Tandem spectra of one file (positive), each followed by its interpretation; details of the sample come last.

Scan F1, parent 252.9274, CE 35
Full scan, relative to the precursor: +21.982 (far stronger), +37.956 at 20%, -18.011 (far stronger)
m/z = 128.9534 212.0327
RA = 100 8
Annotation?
Reads as inorganic or metal-containing ion. Confidence 0.65. Retention 26.0 min.

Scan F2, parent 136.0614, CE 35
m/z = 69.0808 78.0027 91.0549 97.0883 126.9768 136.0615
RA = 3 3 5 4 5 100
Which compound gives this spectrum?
Best ion formula, uncertain: C5H6N5+. The spectrum may be mixed. Retention 15.3 min.

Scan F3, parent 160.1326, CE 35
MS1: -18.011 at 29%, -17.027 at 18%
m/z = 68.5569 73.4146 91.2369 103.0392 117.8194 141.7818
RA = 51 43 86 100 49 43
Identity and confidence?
Best ion formula, uncertain: C8H18NO2+. A better scan would help confirm this. Some main peaks are unassigned, so the spectrum may be mixed. Retention 24.5 min.

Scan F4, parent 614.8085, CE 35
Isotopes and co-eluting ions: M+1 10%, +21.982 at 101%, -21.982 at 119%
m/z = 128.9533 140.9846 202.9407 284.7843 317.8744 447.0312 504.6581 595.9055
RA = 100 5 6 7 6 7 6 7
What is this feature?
Reads as inorganic or metal-containing ion. Confidence 0.65. Retention 28.0 min.

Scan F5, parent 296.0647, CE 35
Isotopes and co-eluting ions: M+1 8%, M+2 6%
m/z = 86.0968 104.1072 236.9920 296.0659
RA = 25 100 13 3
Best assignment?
[M+K]+ of C8H20NO6P, probably Glycero-3-phosphocholine, C[N+](C)(C)CCOP(=O)([O-])OCC(O)CO. Class: Glycerophospholipids. Confidence 0.87. Retention 7.0 min.
Peak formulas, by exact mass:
- m/z 296.0659 C8H20KNO6P+ (precursor)
- m/z 236.9920 C5H11KO6P+ (piece *CCOP(=O)([O-])OCC(O)CO)
- m/z 104.1072 C5H14NO+ choline
- m/z 86.0968 C5H12N+
Structure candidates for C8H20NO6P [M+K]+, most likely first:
- Glycero-3-phosphocholine, C[N+](C)(C)CCOP(=O)([O-])OCC(O)CO, p=0.87
- something else, p=0.13

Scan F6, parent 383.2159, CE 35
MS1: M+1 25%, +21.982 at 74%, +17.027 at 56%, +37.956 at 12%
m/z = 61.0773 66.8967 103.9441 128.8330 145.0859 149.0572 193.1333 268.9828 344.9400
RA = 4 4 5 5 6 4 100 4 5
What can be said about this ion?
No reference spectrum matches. Ranked ion formulas (unconfirmed): C19H31N2O6+ 0.19. Retention 19.4 min.

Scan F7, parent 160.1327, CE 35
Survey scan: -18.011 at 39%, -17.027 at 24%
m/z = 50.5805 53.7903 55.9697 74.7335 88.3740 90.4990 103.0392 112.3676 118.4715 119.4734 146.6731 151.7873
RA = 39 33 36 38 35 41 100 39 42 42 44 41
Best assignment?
Best ion formula, uncertain: C8H18NO2+. A better scan would help confirm this. Some main peaks are unassigned, so the spectrum may be mixed. Retention 25.7 min.

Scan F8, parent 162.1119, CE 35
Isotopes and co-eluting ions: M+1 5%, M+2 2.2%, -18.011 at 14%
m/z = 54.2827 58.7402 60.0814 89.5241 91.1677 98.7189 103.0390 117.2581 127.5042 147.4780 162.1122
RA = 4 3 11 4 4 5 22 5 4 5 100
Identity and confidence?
Ion formula C7H16NO3+; adduct and structure open. A better scan would help confirm this. Retention 15.4 min.

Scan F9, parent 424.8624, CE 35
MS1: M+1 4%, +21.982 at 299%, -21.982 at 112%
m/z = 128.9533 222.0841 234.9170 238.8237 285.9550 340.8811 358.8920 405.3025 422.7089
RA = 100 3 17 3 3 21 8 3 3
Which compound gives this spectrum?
Reads as inorganic or metal-containing ion. Confidence 0.80. Retention 26.8 min.

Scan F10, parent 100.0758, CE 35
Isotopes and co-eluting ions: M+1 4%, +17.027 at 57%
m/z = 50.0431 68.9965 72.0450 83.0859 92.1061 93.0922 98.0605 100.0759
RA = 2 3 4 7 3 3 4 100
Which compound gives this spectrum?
Ion formula C5H10NO+; adduct and structure open. A better scan would help confirm this. Retention 12.4 min.

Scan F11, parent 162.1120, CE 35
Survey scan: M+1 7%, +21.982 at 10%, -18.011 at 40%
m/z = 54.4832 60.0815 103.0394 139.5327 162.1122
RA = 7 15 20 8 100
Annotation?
Ion formula C7H16NO3+; adduct and structure open. A better scan would help confirm this. Confidence 0.98. Retention 21.2 min.
Peak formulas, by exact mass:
- m/z 162.1122 C7H16NO3+ (precursor)
- m/z 103.0394 C4H7O3+
- m/z 60.0815 C3H10N+

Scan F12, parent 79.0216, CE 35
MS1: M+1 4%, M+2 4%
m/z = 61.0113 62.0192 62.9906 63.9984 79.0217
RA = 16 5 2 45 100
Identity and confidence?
Best ion formula, uncertain: C2H7OS+. Confidence 0.90. Retention 27.0 min.
Peak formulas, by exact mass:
- m/z 79.0217 C2H7OS+ (precursor)
- m/z 62.9906 CH3OS+
- m/z 61.0113 C2H5S+
Structure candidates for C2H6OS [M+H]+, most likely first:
- Dimethyl sulfoxide, C[S+](C)[O-], p=0.41
- 2-Mercaptoethanol, OCCS, p=0.04
- something else, p=0.55

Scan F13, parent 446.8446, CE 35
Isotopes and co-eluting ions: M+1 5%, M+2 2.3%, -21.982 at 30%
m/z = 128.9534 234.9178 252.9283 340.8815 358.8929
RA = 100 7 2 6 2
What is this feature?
Reads as inorganic or metal-containing ion. Confidence 0.80. Retention 22.8 min.

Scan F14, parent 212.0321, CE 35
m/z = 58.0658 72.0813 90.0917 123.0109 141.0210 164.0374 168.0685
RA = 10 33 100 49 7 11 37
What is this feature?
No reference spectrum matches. No confident formula. Low-mass fragments fit 72.0813 C4H10N+, 58.0658 C3H8N+. The spectrum may be mixed. Retention 23.4 min.

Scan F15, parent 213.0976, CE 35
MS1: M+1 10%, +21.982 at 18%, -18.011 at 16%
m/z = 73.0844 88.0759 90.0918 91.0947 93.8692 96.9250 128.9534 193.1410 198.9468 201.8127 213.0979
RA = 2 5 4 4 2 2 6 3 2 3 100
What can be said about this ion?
Ion formula C7H18NO4S+; adduct and structure open. What was isolated is the M+1 isotope of that ion. Retention 24.1 min.

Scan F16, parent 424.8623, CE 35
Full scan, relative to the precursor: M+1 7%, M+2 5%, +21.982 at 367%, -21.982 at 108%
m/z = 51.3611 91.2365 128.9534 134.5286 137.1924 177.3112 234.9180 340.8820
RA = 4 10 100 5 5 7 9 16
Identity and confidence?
Reads as inorganic or metal-containing ion. Confidence 0.80. Retention 24.1 min.

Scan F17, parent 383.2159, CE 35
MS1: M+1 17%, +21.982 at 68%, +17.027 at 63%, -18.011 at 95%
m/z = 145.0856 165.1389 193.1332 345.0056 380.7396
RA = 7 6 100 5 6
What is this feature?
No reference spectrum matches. Ranked ion formulas (unconfirmed): C19H31N2O6+ 0.52. The first would be C19H30N2O6 as [M+H]+. Assuming C19H31N2O6+: fragments: 193.1332 C11H17N2O+, 165.1389 C10H17N2+, 145.0856 C7H13O3+. Retention 18.5 min.

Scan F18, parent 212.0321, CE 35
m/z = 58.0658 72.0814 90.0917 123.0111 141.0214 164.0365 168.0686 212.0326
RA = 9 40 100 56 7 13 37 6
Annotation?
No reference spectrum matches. No confident formula. Low-mass fragments fit 72.0814 C4H10N+, 58.0658 C3H8N+. The spectrum may be mixed. Retention 25.2 min.

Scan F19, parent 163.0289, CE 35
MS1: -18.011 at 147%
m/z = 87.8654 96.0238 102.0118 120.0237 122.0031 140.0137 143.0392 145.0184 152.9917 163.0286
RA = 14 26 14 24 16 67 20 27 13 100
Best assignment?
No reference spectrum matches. No confident formula. Mass differences fit H2O to 145.0184, HNCO to 120.0237. Retention 21.4 min.

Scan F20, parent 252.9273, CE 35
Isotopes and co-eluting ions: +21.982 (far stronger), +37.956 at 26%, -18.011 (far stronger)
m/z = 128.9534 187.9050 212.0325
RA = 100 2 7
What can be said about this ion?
Reads as inorganic or metal-containing ion. Confidence 0.65. Retention 26.5 min.

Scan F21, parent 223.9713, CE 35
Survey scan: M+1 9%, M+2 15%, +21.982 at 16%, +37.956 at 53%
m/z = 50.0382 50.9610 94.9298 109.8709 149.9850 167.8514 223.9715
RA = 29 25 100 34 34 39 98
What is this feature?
Reads as inorganic or metal-containing ion. Confidence 0.65. Retention 7.0 min.

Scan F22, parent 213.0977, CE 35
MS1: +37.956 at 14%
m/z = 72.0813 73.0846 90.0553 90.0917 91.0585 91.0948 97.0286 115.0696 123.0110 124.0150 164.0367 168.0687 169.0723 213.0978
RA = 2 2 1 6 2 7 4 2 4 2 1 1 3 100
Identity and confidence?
Ion formula C7H18NO4S+; adduct and structure open. What was isolated is the M+1 isotope of that ion. Confidence 0.98. Retention 8.1 min.

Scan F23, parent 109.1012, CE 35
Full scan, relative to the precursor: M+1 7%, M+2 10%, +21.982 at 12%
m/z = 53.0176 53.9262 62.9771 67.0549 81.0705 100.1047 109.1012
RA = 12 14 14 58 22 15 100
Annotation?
Ion formula C8H13+; adduct and structure open. A better scan would help confirm this. Confidence 0.95. Retention 17.5 min.
Peak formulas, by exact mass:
- m/z 109.1012 C8H13+ (precursor)
- m/z 81.0705 C6H9+
- m/z 67.0549 C5H7+

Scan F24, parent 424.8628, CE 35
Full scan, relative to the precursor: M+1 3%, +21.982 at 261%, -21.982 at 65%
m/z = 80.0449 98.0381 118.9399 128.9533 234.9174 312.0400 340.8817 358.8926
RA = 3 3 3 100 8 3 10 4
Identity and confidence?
Reads as inorganic or metal-containing ion. Confidence 0.80. Retention 22.9 min.

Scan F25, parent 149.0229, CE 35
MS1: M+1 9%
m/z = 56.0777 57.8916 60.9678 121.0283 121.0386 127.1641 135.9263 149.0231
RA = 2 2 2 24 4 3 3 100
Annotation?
Best ion formula, uncertain: C8H5O3+. Confidence 0.85. Retention 18.1 min.
Peak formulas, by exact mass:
- m/z 149.0231 C8H5O3+ (precursor)
- m/z 121.0283 C7H5O2+

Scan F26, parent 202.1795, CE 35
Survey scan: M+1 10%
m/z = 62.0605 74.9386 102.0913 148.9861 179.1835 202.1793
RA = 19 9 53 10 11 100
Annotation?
[M+H]+ of C11H23NO2, probably 4-Hydroxy-1-(2-hydroxyethyl)-2,2,6,6-tetramethylpiperidine, CC1(C)CC(O)CC(C)(C)N1CCO. Confidence 0.77. Retention 15.1 min.
Peak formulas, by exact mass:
- m/z 202.1793 C11H24NO2+ (precursor)
- m/z 102.0913 C5H12NO+
- m/z 62.0605 C2H8NO+
Structure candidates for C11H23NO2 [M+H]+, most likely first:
- 4-Hydroxy-1-(2-hydroxyethyl)-2,2,6,6-tetramethylpiperidine, CC1(C)CC(O)CC(C)(C)N1CCO, p=0.77
- 1-(methoxymethyl)-2,2,6,6-tetramethylpiperidin-4-ol, COCN1C(C)(C)CC(O)CC1(C)C, p=0.03
- something else, p=0.20

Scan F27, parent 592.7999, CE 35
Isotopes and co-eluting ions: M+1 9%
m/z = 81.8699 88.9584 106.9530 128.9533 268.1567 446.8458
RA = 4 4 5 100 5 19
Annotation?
Reads as inorganic or metal-containing ion. Confidence 0.65. Retention 24.0 min.

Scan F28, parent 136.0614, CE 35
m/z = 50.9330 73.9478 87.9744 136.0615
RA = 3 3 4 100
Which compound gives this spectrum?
Best ion formula, uncertain: C5H6N5+. The spectrum may be mixed. Retention 22.0 min.

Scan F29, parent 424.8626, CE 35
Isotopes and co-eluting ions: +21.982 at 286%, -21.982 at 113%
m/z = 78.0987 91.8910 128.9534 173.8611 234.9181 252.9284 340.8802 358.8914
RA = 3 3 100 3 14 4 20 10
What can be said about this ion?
Reads as inorganic or metal-containing ion. Confidence 0.80. Retention 27.5 min.

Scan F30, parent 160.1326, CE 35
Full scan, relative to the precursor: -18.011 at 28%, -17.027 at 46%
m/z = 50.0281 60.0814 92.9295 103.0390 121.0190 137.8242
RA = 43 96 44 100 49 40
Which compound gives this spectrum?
Best ion formula, uncertain: C8H18NO2+. Some main peaks are unassigned, so the spectrum may be mixed. Retention 22.5 min.

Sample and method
Source: Mus musculus
Mass spectrometer: Thermo Q Exactive Orbitrap
Sample metadata: material: placenta; genotype: wild type; method: HILIC, polarity switching, 13C-glucose tracing; chromatography: HILIC; SeQuant ZIC-HILIC (150 x 2.1mm,5um)
Project: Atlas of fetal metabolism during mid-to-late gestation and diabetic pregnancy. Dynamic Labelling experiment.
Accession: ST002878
